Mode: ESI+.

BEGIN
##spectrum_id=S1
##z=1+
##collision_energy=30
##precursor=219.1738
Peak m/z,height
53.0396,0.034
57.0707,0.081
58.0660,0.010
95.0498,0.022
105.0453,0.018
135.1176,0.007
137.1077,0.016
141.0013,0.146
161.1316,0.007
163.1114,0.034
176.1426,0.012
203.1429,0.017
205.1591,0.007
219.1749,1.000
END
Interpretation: Tentative composition C15H23O+. (p = 0.66). Eluted at 1024 s.
Peak formulas, by exact mass: 53.0396 C4H5+ (loss of C11H18O); 57.0707 C4H9+ (loss of C11H14O); 95.0498 C6H7O+ (loss of C9H16); 135.1176 C10H15+ (loss of C5H8O); 163.1114 C11H15O+ (loss of C4H8); 203.1429 C14H19O+ (loss of CH4); 205.1591 C14H21O+ (loss of CH2); 219.1749 precursor
Chance of each structure for C15H22O [M+H]+: 3,5-Di-tert-butylbenzaldehyde, CC(C)(C)c1cc(C=O)cc(C(C)(C)C)c1, p=0.17; C=C1C=C(C(C)(C)C)C(=O)C(C(C)(C)C)=C1, p=0.09; none of these, p=0.74

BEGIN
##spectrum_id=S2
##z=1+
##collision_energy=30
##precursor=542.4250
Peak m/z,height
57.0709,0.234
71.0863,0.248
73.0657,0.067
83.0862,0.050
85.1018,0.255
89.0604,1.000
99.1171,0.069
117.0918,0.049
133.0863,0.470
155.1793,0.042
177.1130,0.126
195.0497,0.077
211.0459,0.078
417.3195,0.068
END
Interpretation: Tentatively CCCCCCCCCCCOCCOCCOCCOCCOCCOCCOCCOCCO or a related isomer (C27H56O9, [M+NH4]+). (p = 0.58). Eluted at 1023 s.
Peak formulas, by exact mass: 57.0709 C4H9+; 71.0863 C5H11+; 73.0657 C4H9O+; 83.0862 C6H11+; 85.1018 C6H13+; 89.0604 C4H9O2+; 99.1171 C7H15+; 117.0918 C6H13O2+; 133.0863 C6H13O3+; 155.1793 C11H23+; 177.1130 C8H17O4+; 195.0497 C6H11O7+; 211.0459 C6H11O8+
Chance of each structure for C27H56O9 [M+NH4]+: CCCCCCCCCCCOCCOCCOCCOCCOCCOCCOCCOCCO, p=0.58; none of these, p=0.42

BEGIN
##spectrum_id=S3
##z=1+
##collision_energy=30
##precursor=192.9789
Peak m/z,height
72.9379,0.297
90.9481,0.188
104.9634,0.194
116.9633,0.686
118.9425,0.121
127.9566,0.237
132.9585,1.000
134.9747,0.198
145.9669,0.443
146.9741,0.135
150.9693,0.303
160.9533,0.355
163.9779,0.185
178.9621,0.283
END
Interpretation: Likely inorganic or metal-containing ion. (p = 0.80). Eluted at 1047 s.

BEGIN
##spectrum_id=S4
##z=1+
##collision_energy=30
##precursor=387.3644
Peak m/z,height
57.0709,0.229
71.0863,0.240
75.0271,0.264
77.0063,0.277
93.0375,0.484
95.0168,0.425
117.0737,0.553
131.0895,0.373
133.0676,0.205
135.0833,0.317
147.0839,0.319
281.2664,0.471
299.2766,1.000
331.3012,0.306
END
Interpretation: Tentative composition C23H48NO3+. What was isolated is the M+1 isotope of that ion. Eluted at 1057 s.

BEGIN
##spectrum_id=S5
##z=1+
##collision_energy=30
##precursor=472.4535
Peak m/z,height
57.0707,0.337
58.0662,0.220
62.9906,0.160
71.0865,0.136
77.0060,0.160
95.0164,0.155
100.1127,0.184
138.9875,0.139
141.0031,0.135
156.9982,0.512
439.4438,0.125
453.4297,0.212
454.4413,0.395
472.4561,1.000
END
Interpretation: By mass alone: 100.1127 C6H14N+. Eluted at 1041 s.

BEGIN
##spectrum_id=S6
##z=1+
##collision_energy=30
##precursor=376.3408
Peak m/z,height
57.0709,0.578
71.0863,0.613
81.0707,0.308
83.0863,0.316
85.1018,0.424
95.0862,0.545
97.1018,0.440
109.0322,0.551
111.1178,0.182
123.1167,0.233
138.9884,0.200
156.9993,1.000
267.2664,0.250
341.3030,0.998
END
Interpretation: Composition C21H46NO4+; not identified further. This ion alone may not settle the call. (p = 0.91). Eluted at 1027 s.
Peak formulas, by exact mass: 57.0709 C4H9+; 71.0863 C5H11+; 81.0707 C6H9+; 83.0863 C6H11+; 85.1018 C6H13+; 95.0862 C7H11+; 97.1018 C7H13+; 111.1178 C8H15+; 123.1167 C9H15+

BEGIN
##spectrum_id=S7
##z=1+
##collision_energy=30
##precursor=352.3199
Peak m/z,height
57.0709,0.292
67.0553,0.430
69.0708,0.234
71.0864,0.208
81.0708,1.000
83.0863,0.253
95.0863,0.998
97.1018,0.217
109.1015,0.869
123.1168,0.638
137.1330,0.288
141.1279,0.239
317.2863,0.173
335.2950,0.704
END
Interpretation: Tentatively the lipid FA 22:3 (C22H38O2, [M+NH4]+). (p = 0.51). Eluted at 1051 s.
Peak formulas, by exact mass: 57.0709 C4H9+; 67.0553 C5H7+; 69.0708 C5H9+; 71.0864 C5H11+; 81.0708 C6H9+; 83.0863 C6H11+; 95.0863 C7H11+; 97.1018 C7H13+; 109.1015 C8H13+; 123.1168 C9H15+; 137.1330 C10H17+; 141.1279 C9H17O+; 335.2950 C22H39O2+ (loss of NH3)

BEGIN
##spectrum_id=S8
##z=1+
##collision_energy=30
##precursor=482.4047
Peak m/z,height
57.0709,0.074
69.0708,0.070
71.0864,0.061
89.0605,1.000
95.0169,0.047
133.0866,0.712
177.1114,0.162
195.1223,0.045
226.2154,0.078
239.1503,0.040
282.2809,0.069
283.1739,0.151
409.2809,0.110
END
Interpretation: Ion C25H56NO7+, likely [M+NH4]+ of C25H52O7; structure open. (p = 0.81). Eluted at 1059 s.
Peak formulas, by exact mass: 57.0709 C4H9+; 69.0708 C5H9+; 71.0864 C5H11+; 239.1503 C10H23O6+
Chance of each structure for C25H52O7 [M+NH4]+: CCCCCCCCCCCCCOCCOCCOCCOCCOCCOCCO, p=0.13; CCCCCCCCCCCC(C)OCCOCCOCCOCCOCCOCCO (in silico), p=0.07; none of these, p=0.80

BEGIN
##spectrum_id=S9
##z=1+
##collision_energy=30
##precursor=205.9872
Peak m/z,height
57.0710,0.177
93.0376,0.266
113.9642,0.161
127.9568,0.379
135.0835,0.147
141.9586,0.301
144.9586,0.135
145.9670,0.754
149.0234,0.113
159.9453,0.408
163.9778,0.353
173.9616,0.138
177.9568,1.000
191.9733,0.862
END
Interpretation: Likely inorganic or metal-containing ion. (p = 0.80). Eluted at 1058 s.

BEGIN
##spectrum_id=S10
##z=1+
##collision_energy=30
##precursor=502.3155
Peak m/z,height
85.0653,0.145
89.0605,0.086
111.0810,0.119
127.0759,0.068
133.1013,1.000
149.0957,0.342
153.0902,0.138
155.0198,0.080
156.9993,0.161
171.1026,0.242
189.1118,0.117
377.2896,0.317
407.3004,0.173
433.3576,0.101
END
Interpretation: [M+NH4]+ of C29H40O6, probably CCCc1ccc(C2OC(C(O)CO)C3OC(c4ccc(CCC)cc4)OC(CCC)C3O2)cc1. (p = 0.76). Eluted at 1028 s.
Peak formulas, by exact mass: 85.0653 C5H9O+; 111.0810 C7H11O+; 127.0759 C7H11O2+; 133.1013 C10H13+; 149.0957 C10H13O+; 171.1026 C9H15O3+; 189.1118 C9H17O4+
Chance of each structure for C29H40O6 [M+NH4]+: CCCc1ccc(C2OC(C(O)CO)C3OC(c4ccc(CCC)cc4)OC(CCC)C3O2)cc1, p=0.76; none of these, p=0.24

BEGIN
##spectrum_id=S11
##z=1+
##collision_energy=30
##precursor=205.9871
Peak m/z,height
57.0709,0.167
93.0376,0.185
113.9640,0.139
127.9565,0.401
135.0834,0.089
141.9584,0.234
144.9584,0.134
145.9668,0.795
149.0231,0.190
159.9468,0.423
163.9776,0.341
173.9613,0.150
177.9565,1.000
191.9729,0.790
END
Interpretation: Likely inorganic or metal-containing ion. (p = 0.80). Eluted at 1027 s.

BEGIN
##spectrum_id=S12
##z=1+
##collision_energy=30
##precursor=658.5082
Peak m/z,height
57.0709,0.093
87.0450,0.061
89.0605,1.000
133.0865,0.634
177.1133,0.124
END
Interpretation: Ion C33H72NO11+, likely [M+NH4]+ of C33H68O11; structure open. (p = 0.77). Eluted at 1062 s.
Peak formulas, by exact mass: 57.0709 C4H9+; 87.0450 C4H7O2+; 89.0605 C4H9O2+; 133.0865 C6H13O3+; 177.1133 C8H17O4+
Chance of each structure for C33H68O11 [M+NH4]+: C13-Alcohol-10-ethoxylate, CCCCCCCCCCCCCOCCOCCOCCOCCOCCOCCOCCOCCOCCOCCO, p=0.23; CCCCCCCCCCCC(C)OCCOCCOCCOCCOCCOCCOCCOCCOCCOCCO, p=0.20; CC(C)CCCCCCCCCCOCCOCCOCCOCCOCCOCCOCCOCCOCCOCCO, p=0.05; none of these, p=0.52

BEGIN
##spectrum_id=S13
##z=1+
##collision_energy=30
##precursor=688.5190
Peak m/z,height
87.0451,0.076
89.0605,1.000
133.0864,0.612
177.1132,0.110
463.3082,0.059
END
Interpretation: Ion C34H74NO12+, likely [M+NH4]+ of C34H70O12; structure open. Class: Organooxygen compounds. (p = 0.85). Eluted at 1040 s.
Peak formulas, by exact mass: 87.0451 C4H7O2+; 89.0605 C4H9O2+; 133.0864 C6H13O3+; 177.1132 C8H17O4+
Chance of each structure for C34H70O12 [M+NH4]+: CCCCCCCCCCCCOCCOCCOCCOCCOCCOCCOCCOCCOCCOCCOCCO, p=0.36; CCCCCCCCCCC(C)OCCOCCOCCOCCOCCOCCOCCOCCOCCOCCOCCO (in silico), p=0.04; none of these, p=0.60

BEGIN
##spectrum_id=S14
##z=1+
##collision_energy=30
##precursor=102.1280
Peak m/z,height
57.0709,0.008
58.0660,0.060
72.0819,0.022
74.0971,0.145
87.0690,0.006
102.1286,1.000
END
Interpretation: [M+H]+ of C6H15N, probably Triethylamine, CCN(CC)CC. (p = 0.78). Eluted at 1035 s.
Peak formulas, by exact mass: 57.0709 C4H9+ (loss of C2H7N); 58.0660 C3H8N+ (loss of C3H8); 72.0819 C4H10N+ (loss of C2H6); 74.0971 C4H12N+ (loss of C2H4); 102.1286 precursor
Chance of each structure for C6H15N [M+H]+: Triethylamine, CCN(CC)CC, p=0.78; none of these, p=0.22

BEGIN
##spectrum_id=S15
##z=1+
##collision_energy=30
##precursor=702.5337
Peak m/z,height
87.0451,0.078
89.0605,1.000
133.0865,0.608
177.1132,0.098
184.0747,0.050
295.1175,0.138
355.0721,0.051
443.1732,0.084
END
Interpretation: Tentative composition C35H76NO12+. (p = 0.58). Eluted at 1063 s.
Peak formulas, by exact mass: 87.0451 C4H7O2+; 89.0605 C4H9O2+; 133.0865 C6H13O3+; 177.1132 C8H17O4+; 295.1175 C15H19O6+
Chance of each structure for C35H72O12 [M+NH4]+: CCCCCCCCCCCCCOCCOCCOCCOCCOCCOCCOCCOCCOCCOCCOCCO, p=0.41; none of these, p=0.59

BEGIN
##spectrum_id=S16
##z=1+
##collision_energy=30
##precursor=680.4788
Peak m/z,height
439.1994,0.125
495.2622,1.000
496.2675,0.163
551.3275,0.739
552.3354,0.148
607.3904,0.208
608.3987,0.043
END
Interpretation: Tentative composition C42H67NO4P+. A better scan would help confirm this. Eluted at 1035 s.

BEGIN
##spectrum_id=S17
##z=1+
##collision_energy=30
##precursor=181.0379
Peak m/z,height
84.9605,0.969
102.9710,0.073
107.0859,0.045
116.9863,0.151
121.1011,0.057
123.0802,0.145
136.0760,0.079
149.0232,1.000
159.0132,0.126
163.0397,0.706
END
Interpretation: Likely metal adduct ion. (p = 0.58). Eluted at 1053 s.

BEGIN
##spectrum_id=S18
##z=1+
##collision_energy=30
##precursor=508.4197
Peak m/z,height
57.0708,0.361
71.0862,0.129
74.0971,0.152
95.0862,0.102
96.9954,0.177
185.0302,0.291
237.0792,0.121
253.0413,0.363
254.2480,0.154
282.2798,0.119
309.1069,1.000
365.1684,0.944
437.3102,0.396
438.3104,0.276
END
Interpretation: Composition C27H58NO7+; not identified further. This ion alone may not settle the call. Much of the strong signal is not assigned to this ion. Eluted at 1059 s.

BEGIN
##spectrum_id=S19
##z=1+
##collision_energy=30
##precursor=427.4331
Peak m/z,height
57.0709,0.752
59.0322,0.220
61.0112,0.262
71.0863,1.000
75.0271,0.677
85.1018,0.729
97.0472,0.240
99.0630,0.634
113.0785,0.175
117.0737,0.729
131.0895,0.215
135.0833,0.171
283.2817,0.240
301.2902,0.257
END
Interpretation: By mass alone: 85.1018 C6H13+, 71.0863 C5H11+. Eluted at 1031 s.

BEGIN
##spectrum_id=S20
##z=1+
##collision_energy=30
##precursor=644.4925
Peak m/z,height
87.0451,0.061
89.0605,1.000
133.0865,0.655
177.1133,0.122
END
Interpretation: Ion C32H70NO11+, likely [M+NH4]+ of C32H66O11; structure open. (p = 0.88). Eluted at 1040 s.
Peak formulas, by exact mass: 87.0451 C4H7O2+; 89.0605 C4H9O2+; 133.0865 C6H13O3+; 177.1133 C8H17O4+
Chance of each structure for C32H66O11 [M+NH4]+: CCCCCCCCCCCCOCCOCCOCCOCCOCCOCCOCCOCCOCCOCCO, p=0.37; CC(C)CC(C)CC(CC(C)C)OCCOCCOCCOCCOCCOCCOCCOCCOCCOCCO, p=0.06; CCCCCCCCCCC(C)OCCOCCOCCOCCOCCOCCOCCOCCOCCOCCO (in silico), p=0.04; none of these, p=0.53

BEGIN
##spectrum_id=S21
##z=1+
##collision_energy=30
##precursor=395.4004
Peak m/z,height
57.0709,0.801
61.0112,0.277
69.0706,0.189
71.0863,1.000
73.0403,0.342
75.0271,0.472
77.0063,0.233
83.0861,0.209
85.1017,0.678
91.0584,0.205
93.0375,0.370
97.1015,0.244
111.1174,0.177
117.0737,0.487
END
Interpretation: By mass alone: 111.1174 C8H15+, 97.1015 C7H13+, 85.1017 C6H13+, 83.0861 C6H11+, 73.0403 C2H5N2O+, 71.0863 C5H11+, 69.0706 C5H9+. Eluted at 1031 s.

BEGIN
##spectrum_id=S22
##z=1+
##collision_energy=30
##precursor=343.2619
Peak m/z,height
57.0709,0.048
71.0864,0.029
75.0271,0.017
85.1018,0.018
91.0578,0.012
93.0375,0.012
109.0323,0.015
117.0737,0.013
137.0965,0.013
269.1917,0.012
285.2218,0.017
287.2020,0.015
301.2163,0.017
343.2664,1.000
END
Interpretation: Tentative composition C23H35O2+. (p = 0.78). Eluted at 1051 s.
Peak formulas, by exact mass: 57.0709 C4H9+; 71.0864 C5H11+; 85.1018 C6H13+; 137.0965 C9H13O+; 269.1917 C19H25O+ (loss of C4H10O); 285.2218 C20H29O+ (loss of C3H6O); 287.2020 C19H27O2+ (loss of C4H8); 301.2163 C20H29O2+ (loss of C3H6); 343.2664 precursor

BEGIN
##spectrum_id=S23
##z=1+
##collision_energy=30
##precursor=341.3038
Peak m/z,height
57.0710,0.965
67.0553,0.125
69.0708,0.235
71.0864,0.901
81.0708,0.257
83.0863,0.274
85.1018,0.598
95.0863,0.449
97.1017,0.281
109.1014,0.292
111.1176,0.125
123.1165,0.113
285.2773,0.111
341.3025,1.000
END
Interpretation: By mass alone: 111.1176 C8H15+, 109.1014 C8H13+, 97.1017 C7H13+, 95.0863 C7H11+, 85.1018 C6H13+, 83.0863 C6H11+, 81.0708 C6H9+, 71.0864 C5H11+. Eluted at 1022 s.

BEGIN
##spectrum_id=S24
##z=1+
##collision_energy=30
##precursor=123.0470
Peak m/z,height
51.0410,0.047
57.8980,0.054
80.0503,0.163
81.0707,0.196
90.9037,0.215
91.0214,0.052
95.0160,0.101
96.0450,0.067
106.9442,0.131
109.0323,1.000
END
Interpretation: Tentative formulas, best first: C4H11O2S+, score 0.40. Neutral losses: C2H4 to 95.0160. Eluted at 1063 s.

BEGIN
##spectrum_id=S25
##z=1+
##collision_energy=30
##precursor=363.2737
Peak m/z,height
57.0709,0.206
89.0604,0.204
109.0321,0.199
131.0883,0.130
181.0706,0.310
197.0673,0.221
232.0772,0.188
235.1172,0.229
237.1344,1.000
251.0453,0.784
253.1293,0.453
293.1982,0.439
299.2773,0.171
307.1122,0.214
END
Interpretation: Tentative composition C18H36N4NaO2+. This ion alone may not settle the call. Eluted at 1033 s.

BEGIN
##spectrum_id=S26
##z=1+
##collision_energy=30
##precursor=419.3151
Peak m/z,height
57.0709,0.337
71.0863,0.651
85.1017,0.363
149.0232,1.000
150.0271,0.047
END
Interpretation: By mass alone: 85.1017 C6H13+, 71.0863 C5H11+. Eluted at 1052 s.

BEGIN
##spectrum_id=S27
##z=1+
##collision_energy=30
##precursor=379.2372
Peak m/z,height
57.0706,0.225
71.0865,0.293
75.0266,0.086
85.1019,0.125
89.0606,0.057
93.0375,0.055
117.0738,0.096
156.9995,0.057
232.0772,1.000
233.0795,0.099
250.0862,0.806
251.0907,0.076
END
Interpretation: [M+NH4]+ of C24H27NO2, probably Octocrylene, CCCCC(CC)COC(=O)C(C#N)=C(c1ccccc1)c1ccccc1. (p = 0.71). Eluted at 1031 s.
Peak formulas, by exact mass: 57.0706 C4H9+; 71.0865 C5H11+; 85.1019 C6H13+; 250.0862 C16H12NO2+ (loss of C8H19N)
Chance of each structure for C24H27NO2 [M+NH4]+: Octocrylene, CCCCC(CC)COC(=O)C(C#N)=C(c1ccccc1)c1ccccc1, p=0.71; octan-2-yl 2-cyano-3,3-diphenylprop-2-enoate, CCCCCCC(C)OC(=O)C(C#N)=C(c1ccccc1)c1ccccc1, p=0.11; none of these, p=0.18

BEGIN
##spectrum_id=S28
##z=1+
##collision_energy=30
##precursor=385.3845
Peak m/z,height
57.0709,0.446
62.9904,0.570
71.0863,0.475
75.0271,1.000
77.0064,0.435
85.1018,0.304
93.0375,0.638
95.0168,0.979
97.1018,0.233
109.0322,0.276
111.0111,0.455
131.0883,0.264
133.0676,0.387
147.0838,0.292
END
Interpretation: By mass alone: 97.1018 C7H13+, 85.1018 C6H13+, 71.0863 C5H11+. Eluted at 1032 s.

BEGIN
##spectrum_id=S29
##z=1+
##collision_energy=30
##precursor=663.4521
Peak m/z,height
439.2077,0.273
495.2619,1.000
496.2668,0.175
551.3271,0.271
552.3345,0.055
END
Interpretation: Tentative composition C42H64O4P+. This ion alone may not settle the call. Eluted at 1044 s.

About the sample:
Species: Homo sapiens
Mass spectrometer: Agilent 6545 QTOF
Preparation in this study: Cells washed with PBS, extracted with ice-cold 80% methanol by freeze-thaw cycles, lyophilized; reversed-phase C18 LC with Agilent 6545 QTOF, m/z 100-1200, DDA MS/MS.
Extract: 80% methanol
Genotype: KDM2B knockdown (shKDM2B)
Strain: MDA-MB-231
Material: breast cancer cells
Sample: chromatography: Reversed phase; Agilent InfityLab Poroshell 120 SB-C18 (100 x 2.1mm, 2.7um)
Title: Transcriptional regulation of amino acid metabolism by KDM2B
